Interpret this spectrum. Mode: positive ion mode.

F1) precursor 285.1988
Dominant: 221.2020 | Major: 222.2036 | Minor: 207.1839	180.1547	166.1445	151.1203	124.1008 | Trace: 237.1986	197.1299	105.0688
Formula candidates: C15H29N2OS+ (40% of fragment height). Retention 180 s.

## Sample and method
Source given for the study: animalia
Acquired on: maXis
Preparation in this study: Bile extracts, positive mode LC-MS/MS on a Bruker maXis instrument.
Method: positive mode LC-MS/MS, maXis
Material: bile
Dataset: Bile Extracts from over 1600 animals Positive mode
Tags: Bile Acids, Animals, Bile Salts
